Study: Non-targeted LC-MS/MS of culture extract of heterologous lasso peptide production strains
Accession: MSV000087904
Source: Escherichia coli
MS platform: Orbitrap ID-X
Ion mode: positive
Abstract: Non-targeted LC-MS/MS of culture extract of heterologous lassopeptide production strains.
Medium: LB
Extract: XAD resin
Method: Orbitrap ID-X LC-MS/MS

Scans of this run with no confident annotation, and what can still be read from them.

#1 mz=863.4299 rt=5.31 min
**0-20%** 473.2386 374.1715 244.1294 [C10H18N3O4+] 217.1339 [C13H17N2O+] 169.0972 [C8H13N2O2+]
**20-100%** 863.4249 [C43H59N8O11+ (precursor)] 641.3273 548.2696 326.1709 [C15H24N3O5+] 245.1293 [C14H17N2O2+] 227.1028 [C10H15N2O4+] 199.1078 [C9H15N2O3+] 141.1022 [C7H13N2O+] 120.0808 [C8H10N+]
Which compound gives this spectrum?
Ion C43H59N8O11+, likely [M+H]+ of C43H58N8O11; structure open. Confidence 0.88.

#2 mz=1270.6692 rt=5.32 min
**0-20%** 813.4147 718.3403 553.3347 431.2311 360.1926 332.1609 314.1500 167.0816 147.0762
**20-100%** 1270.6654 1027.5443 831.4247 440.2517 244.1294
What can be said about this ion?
Fragments with one fitting formula: 167.0816 C8H11N2O2+, 147.0762 C5H11N2O3+. No formula scored well. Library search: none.

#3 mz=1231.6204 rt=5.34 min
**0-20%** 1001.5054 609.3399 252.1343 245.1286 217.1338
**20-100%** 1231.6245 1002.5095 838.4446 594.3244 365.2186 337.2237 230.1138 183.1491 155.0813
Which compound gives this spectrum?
Fragments with one fitting formula: 155.0813 C7H11N2O2+. No formula scored well. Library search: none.

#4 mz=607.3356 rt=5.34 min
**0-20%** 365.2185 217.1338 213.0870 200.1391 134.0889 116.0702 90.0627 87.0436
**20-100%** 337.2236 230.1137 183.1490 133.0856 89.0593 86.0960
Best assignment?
Fragments with one fitting formula: 116.0702 C5H10NO2+, 89.0593 C4H9O2+, 87.0436 C4H7O2+, 86.0960 C5H12N+. Commonly read as 89.0593 (polyethylene glycol unit), 86.0960 (leucine or isoleucine immonium), though other structures fit. No formula scored well. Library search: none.

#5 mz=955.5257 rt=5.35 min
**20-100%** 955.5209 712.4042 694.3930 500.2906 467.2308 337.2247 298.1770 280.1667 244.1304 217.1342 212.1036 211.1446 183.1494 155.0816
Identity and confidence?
Fragments with one fitting formula: 155.0816 C7H11N2O2+. No formula scored well. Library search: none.

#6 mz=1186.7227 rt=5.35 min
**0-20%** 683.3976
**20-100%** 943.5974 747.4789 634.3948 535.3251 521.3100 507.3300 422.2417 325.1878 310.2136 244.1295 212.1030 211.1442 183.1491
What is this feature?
No formula scored well. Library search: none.

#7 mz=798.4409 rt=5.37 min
**0-20%** 798.4388 [C40H60N7O10+ (precursor)] 308.1971 [C16H26N3O3+] 215.1391 [C10H19N2O3+] 213.0870 [C9H13N2O4+] 199.1077 [C9H15N2O3+]
**20-100%** 588.3023 [C29H42N5O8+] 455.2689 [C30H35N2O2+] 356.2179 344.1815 243.1341 [C11H19N2O4+] 227.1027 [C10H15N2O4+] 211.1441 [C11H19N2O2+] 183.1491 [C10H19N2O+] 112.1119 [C7H14N+]
What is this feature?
Tentative composition C40H60N7O10+. Confidence 0.56.

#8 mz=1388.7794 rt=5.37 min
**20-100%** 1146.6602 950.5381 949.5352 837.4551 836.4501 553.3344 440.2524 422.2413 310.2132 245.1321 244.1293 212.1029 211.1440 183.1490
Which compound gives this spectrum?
No formula scored well. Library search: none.

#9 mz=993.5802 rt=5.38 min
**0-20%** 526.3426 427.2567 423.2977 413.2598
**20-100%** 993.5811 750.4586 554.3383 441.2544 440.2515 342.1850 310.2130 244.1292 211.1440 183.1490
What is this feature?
No formula scored well. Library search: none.

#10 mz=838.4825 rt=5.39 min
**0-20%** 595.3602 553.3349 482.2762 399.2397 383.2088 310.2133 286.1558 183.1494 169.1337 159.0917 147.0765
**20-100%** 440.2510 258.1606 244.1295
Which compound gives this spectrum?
Fragments with one fitting formula: 169.1337 C9H17N2O+, 159.0917 C10H11N2+, 147.0765 C5H11N2O3+. No formula scored well. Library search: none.

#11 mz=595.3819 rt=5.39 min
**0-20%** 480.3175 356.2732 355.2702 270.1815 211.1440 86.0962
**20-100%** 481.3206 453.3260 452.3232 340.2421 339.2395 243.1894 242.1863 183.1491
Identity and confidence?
Fragments with one fitting formula: 86.0962 C5H12N+. No formula scored well. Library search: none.

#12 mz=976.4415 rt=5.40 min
**0-20%** 279.1345 229.1549 [C11H21N2O3+] 195.0401 [C8H7N2O4+] 183.1492 [C10H19N2O+] 136.0755 [C8H10NO+] 120.0807 [C8H10N+]
**20-100%** 601.2603 488.1767 376.1869 341.1091 261.1233 [C14H17N2O3+] 233.1285 [C13H17N2O2+] 230.0772 [C8H12N3O5+] 213.0506 [C8H9N2O5+]
Identity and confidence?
Tentative composition C47H62N9O14+. Likely class: Polypeptides. Confidence 0.72.

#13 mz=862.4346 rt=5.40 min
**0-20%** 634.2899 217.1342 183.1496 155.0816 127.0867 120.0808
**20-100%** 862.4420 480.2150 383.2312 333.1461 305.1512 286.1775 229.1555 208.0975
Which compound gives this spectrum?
Fragments with one fitting formula: 155.0816 C7H11N2O2+, 127.0867 C6H11N2O+, 120.0808 C8H10N+. Commonly read as 120.0808 (phenylalanine immonium), though other structures fit. No formula scored well. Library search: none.

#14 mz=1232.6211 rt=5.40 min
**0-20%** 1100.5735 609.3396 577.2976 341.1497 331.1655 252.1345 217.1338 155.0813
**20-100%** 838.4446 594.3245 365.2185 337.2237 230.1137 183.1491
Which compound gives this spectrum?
Precursor loses C5H8O4 to 1100.5735. Fragments with one fitting formula: 155.0813 C7H11N2O2+. No formula scored well. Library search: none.

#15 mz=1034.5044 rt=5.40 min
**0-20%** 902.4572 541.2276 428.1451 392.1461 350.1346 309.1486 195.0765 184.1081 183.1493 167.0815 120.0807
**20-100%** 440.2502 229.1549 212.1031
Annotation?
Fragments with one fitting formula: 167.0815 C8H11N2O2+, 120.0807 C8H10N+. No formula scored well. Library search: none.

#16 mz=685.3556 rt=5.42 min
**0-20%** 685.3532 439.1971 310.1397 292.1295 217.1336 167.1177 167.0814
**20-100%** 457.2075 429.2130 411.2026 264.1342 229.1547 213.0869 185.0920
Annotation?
No formula scored well. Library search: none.

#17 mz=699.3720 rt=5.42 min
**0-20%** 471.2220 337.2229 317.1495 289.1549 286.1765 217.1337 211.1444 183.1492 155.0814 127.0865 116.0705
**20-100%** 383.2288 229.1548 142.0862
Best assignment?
Fragments with one fitting formula: 155.0814 C7H11N2O2+, 142.0862 C7H12NO2+, 127.0865 C6H11N2O+, 116.0705 C5H10NO2+. Ranked ion formulas (unconfirmed): C41H49F2N4O4+ 0.40; C38H50F3N4O5+ 0.35; C34H55N2O13+ 0.09. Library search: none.

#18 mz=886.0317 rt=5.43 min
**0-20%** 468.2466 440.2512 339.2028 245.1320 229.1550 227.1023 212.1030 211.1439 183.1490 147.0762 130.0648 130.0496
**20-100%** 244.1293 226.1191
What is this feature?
Fragments with one fitting formula: 147.0762 C5H11N2O3+, 130.0648 C9H8N+, 130.0496 C5H8NO3+. No formula scored well. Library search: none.

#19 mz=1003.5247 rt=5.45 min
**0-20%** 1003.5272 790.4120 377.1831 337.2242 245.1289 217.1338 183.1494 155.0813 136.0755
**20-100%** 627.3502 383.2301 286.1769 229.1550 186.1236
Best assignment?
Fragments with one fitting formula: 155.0813 C7H11N2O2+, 136.0755 C8H10NO+. No formula scored well. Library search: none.

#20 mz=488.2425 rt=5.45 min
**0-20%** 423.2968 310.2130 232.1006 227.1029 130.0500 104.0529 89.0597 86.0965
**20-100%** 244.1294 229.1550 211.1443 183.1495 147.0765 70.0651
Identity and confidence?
Fragments with one fitting formula: 147.0765 C5H11N2O3+, 130.0500 C5H8NO3+, 89.0597 C4H9O2+, 86.0965 C5H12N+, 70.0651 C4H8N+. Commonly read as 70.0651 (proline immonium), though other structures fit. Ranked ion formulas (unconfirmed): C22H38N3O7S+ 0.27. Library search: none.

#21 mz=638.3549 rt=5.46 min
**0-20%** 424.2995 [C31H38N+] 360.1913 [C19H26N3O4+] 311.2157 310.2125 [C16H28N3O3+] 279.1707 [C15H23N2O3+] 263.1391 [C14H19N2O3+] 235.1443 [C13H19N2O2+] 229.1548 [C11H21N2O3+] 215.1389 [C10H19N2O3+] 136.0757 [C8H10NO+] 86.0964 [C5H12N+]
**20-100%** 376.2231 [C20H30N3O4+] 211.1441 [C11H19N2O2+] 183.1492 [C10H19N2O+]
What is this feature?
Ion C34H48N5O7+, likely [M+H]+ of C34H47N5O7; structure open. Likely class: Carboxylic acids and derivatives. Confidence 0.88.
Ranked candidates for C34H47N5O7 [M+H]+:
CC(C)CC(NC(=O)C1CCCN1C(=O)C(NC(=O)C(N)Cc1ccc(O)cc1)C(C)C)C(=O)NC(Cc1ccccc1)C(=O)O (in silico) 8%
CCC(C)C(NC(=O)C1CCCN1C(=O)C(NC(=O)C(N)Cc1ccc(O)cc1)C(C)C)C(=O)NC(Cc1ccccc1)C(=O)O (in silico) 5%
not listed 87%

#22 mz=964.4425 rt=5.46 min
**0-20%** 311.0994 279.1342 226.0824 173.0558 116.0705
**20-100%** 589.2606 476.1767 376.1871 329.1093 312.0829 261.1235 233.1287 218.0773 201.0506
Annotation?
Fragments with one fitting formula: 173.0558 C6H9N2O4+, 116.0705 C5H10NO2+. No formula scored well. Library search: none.

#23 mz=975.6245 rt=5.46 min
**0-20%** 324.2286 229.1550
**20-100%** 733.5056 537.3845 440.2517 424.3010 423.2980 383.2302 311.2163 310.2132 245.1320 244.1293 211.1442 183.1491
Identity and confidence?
No formula scored well. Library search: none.

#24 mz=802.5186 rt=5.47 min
**0-20%** 421.2816 364.2341 245.1861 [C12H25N2O3+] 178.1338 [C10H16N3+]
**20-100%** 802.5154 [C40H68N9O8+ (precursor)] 552.3755 461.2870 342.2389 251.1503 [C12H19N4O2+] 229.1549 [C11H21N2O3+] 223.1555 [C11H19N4O+] 211.1440 [C11H19N2O2+] 183.1491 [C10H19N2O+] 110.0711 [C5H8N3+]
Identity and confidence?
[M+H]+ of C40H67N9O8; a weak lead is CC(C)CC(N)C(=O)NC(Cc1cnc[nH]1)C(=O)NC(CC(C)C)C(=O)N1CCCC1C(=O)NC(CC(C)C)C(=O)N1CCCC1C(=O)NC(CC(C)C)C(=O)O or something close to it. A better scan would help confirm this. Confidence 0.51.
Ranked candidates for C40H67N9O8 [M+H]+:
CC(C)CC(N)C(=O)NC(Cc1cnc[nH]1)C(=O)NC(CC(C)C)C(=O)N1CCCC1C(=O)NC(CC(C)C)C(=O)N1CCCC1C(=O)NC(CC(C)C)C(=O)O 51%
not listed 49%

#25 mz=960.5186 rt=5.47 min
**0-20%** 960.5176 [C49H70N9O11+ (precursor)] 790.4124 578.2982 530.2975 399.2043 245.1289 [C14H17N2O2+] 155.0814 [C7H11N2O2+] 136.0756 [C8H10NO+] 127.0865 [C6H11N2O+]
**20-100%** 627.3506 383.2301 286.1769 229.1550 [C11H21N2O3+] 217.1338 [C13H17N2O+]
Best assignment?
Ion C49H70N9O11+, likely [M+H]+ of C49H69N9O11; structure open. A better scan would help confirm this. Confidence 0.77.

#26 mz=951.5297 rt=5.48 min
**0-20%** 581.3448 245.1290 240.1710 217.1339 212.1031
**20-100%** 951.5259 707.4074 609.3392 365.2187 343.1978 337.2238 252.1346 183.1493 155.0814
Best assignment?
Fragments with one fitting formula: 155.0814 C7H11N2O2+. No formula scored well. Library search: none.

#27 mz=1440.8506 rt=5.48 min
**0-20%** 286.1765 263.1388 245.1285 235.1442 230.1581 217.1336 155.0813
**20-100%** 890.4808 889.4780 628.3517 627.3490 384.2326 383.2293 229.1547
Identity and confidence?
Fragments with one fitting formula: 155.0813 C7H11N2O2+. No formula scored well. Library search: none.

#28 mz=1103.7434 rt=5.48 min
**0-20%** 342.2386 324.2280 [C17H30N3O3+] 183.1492 [C10H19N2O+]
**20-100%** 552.3741 229.1547 [C11H21N2O3+] 211.1441 [C11H19N2O2+]
Annotation?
The ion is C56H99N10O12+. Confidence 0.95.

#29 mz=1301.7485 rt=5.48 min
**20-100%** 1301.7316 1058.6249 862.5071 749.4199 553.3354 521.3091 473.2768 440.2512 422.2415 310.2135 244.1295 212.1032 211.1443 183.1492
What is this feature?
No formula scored well. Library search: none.
